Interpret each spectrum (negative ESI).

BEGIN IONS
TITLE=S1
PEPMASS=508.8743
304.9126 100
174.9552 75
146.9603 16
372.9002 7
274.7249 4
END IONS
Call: Likely inorganic or metal-containing ion. It comes off at 833 s. CE 35.

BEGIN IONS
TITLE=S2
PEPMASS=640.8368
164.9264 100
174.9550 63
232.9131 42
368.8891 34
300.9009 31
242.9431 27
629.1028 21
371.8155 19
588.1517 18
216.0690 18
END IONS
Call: Likely inorganic or metal-containing ion. The spectrum may be mixed. It comes off at 833 s. CE 35.

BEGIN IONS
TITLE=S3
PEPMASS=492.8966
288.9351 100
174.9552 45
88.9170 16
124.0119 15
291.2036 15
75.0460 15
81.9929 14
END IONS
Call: Likely inorganic or metal-containing ion. A better scan would help confirm this. The spectrum may be mixed. It comes off at 833 s. CE 35.

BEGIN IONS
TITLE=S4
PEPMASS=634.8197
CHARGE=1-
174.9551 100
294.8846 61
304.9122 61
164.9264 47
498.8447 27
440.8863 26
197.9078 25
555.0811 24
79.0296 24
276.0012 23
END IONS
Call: Likely inorganic or metal-containing ion. It comes off at 833 s. CE 35.

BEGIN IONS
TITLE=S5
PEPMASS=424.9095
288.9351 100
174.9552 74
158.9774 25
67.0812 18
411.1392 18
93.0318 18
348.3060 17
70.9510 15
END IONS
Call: Likely inorganic or metal-containing ion. It comes off at 833 s. CE 35.

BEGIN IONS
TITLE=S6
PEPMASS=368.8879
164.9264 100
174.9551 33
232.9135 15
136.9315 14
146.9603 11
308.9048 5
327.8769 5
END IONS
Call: Likely inorganic or metal-containing ion. The spectrum may be mixed. It comes off at 834 s. CE 35.

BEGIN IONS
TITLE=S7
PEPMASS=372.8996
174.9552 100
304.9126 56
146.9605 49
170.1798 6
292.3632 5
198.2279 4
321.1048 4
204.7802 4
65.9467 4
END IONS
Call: Likely inorganic or metal-containing ion. It comes off at 834 s. CE 35.

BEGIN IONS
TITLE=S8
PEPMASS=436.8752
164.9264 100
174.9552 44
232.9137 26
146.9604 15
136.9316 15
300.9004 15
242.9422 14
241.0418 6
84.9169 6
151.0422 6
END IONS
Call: Likely inorganic or metal-containing ion. It comes off at 834 s. CE 35.

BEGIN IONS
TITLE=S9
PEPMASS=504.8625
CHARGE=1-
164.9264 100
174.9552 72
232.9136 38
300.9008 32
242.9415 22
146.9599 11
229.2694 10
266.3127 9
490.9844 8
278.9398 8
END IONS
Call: Likely inorganic or metal-containing ion. It comes off at 834 s. CE 35.

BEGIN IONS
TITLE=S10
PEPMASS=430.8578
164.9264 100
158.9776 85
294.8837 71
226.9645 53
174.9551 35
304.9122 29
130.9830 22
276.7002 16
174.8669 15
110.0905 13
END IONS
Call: Likely inorganic or metal-containing ion. It comes off at 834 s. CE 35.

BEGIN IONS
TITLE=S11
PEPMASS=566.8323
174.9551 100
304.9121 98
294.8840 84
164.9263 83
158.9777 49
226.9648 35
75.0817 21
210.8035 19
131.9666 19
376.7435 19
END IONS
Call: Likely inorganic or metal-containing ion. It comes off at 835 s. CE 35.

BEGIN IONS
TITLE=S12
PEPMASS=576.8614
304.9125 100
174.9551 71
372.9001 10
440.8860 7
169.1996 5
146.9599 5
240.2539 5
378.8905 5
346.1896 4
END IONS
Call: Likely inorganic or metal-containing ion. It comes off at 835 s. CE 35.

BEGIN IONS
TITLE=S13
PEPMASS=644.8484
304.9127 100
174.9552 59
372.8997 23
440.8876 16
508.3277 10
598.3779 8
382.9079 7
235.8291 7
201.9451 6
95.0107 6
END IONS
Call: Likely inorganic or metal-containing ion. It comes off at 835 s. CE 35.

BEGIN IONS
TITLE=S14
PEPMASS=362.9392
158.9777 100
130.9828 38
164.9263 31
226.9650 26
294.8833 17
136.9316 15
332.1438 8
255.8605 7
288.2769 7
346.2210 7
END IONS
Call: Likely inorganic or metal-containing ion. It comes off at 836 s. CE 35.

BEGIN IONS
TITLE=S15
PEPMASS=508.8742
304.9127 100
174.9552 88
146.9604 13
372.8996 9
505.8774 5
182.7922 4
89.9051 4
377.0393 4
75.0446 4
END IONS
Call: Likely inorganic or metal-containing ion. It comes off at 836 s. CE 35.

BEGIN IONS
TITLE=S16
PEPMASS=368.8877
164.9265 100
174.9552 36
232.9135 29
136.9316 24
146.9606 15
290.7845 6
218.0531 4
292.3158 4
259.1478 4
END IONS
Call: Likely inorganic or metal-containing ion. The spectrum may be mixed. It comes off at 837 s. CE 35.

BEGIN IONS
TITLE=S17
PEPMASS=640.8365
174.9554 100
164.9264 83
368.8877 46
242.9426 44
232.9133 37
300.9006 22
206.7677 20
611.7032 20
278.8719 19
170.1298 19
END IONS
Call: Likely inorganic or metal-containing ion. It comes off at 837 s. CE 35.

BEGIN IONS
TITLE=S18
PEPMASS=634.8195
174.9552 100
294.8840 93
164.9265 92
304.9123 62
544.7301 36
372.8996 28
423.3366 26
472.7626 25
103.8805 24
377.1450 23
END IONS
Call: Likely inorganic or metal-containing ion. It comes off at 837 s. CE 35.

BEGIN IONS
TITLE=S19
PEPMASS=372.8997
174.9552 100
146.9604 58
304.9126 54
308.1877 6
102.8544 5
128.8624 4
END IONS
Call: Likely inorganic or metal-containing ion. It comes off at 837 s. CE 35.

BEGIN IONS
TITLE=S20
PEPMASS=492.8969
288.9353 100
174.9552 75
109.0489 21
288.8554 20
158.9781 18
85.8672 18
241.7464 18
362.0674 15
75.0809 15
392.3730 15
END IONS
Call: Likely inorganic or metal-containing ion. The spectrum may be mixed. It comes off at 837 s. CE 35.

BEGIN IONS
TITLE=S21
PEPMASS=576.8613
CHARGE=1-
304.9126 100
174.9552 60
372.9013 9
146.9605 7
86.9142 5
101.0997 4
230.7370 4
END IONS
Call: Likely inorganic or metal-containing ion. It comes off at 838 s. CE 35.

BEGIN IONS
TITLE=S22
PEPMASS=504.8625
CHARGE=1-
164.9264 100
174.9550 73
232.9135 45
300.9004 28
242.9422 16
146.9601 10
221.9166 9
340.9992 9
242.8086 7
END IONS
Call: Likely inorganic or metal-containing ion. It comes off at 838 s. CE 35.

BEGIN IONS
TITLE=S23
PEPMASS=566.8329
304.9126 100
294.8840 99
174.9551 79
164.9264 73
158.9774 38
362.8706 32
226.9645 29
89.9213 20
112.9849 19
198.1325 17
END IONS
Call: Likely inorganic or metal-containing ion. It comes off at 838 s. CE 35.

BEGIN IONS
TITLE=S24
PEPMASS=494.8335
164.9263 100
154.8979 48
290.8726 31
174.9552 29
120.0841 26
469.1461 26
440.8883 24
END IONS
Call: Likely inorganic or metal-containing ion. The spectrum may be mixed. It comes off at 838 s. CE 35.

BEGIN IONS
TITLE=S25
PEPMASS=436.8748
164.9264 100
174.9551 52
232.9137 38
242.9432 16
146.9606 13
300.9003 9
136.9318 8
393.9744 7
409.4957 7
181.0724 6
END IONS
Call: Likely inorganic or metal-containing ion. It comes off at 838 s. CE 35.

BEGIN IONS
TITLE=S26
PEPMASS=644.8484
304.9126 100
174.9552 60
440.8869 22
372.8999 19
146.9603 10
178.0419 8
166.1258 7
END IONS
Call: Likely inorganic or metal-containing ion. It comes off at 839 s. CE 35.

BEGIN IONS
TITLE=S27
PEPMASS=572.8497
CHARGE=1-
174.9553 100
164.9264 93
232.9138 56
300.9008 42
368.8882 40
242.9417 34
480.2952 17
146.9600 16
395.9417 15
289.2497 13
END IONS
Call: Likely inorganic or metal-containing ion. It comes off at 839 s. CE 35.

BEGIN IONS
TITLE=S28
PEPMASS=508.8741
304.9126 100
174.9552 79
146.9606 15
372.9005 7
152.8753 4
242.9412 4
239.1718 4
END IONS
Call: Likely inorganic or metal-containing ion. It comes off at 839 s. CE 35.

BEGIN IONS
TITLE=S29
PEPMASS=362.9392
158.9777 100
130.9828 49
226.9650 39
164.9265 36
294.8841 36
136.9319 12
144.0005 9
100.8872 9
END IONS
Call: Likely inorganic or metal-containing ion. It comes off at 839 s. CE 35.

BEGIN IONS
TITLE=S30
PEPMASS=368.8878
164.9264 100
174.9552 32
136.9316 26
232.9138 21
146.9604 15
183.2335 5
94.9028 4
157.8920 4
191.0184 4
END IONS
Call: Likely inorganic or metal-containing ion. The spectrum may be mixed. It comes off at 840 s. CE 35.

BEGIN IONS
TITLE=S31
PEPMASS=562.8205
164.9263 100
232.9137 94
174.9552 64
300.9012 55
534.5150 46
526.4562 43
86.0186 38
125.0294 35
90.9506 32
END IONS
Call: Likely inorganic or metal-containing ion. It comes off at 840 s. CE 35.

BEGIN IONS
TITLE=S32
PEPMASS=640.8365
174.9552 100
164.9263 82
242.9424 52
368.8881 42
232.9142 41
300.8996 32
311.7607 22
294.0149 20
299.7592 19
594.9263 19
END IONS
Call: Likely inorganic or metal-containing ion. It comes off at 840 s. CE 35.

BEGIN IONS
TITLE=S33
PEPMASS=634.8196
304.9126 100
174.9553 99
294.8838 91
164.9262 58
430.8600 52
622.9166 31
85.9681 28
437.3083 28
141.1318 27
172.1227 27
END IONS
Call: Likely inorganic or metal-containing ion. It comes off at 840 s. CE 35.

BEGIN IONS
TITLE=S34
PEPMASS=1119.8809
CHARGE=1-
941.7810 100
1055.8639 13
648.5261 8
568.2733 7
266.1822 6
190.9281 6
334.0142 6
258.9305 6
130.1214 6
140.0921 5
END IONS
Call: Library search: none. Formula: undetermined. Neutral losses: CH2O2 + H2O to 1055.8639. It comes off at 840 s. CE 35.

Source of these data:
Source: Homo sapiens
Acquired on: Obitrap ID-X Tribrid
Clinical group: deceased body donor
Material: tibial bone
Method: HILIC, negative ESI, metabolomics
Decomposition stage: Skeletonised
Time: 872 days post-mortem
Study: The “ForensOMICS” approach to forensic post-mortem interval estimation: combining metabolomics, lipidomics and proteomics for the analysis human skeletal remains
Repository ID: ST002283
